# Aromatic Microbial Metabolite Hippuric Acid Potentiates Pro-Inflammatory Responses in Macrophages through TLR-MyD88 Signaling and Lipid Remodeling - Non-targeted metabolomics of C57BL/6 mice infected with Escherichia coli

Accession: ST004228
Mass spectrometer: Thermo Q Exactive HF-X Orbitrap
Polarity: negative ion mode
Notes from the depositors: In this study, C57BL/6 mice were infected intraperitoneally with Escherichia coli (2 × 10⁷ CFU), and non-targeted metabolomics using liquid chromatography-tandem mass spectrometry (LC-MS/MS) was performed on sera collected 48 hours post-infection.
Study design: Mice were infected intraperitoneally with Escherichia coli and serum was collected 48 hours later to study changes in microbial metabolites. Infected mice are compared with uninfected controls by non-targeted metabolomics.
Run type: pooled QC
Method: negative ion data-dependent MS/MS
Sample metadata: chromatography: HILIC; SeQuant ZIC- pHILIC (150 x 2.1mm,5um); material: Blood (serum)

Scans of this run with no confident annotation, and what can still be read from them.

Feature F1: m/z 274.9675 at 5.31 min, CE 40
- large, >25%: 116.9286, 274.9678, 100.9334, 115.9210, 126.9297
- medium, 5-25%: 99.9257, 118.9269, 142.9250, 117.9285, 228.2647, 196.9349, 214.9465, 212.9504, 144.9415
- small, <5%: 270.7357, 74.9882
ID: Likely inorganic or metal-containing ion. Estimated probability 0.80.

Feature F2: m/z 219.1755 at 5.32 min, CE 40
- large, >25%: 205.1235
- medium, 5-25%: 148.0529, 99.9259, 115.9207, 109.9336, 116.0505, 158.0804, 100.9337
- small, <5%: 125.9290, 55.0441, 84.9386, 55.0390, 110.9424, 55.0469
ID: Tentative composition C15H23O-. Much of the strong signal is not assigned to this ion.

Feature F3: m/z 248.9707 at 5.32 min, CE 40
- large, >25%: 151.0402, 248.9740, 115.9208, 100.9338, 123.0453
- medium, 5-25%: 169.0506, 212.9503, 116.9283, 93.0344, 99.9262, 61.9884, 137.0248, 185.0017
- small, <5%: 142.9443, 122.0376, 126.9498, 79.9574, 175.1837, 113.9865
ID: No formula scored well. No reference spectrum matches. The spectrum may be mixed.
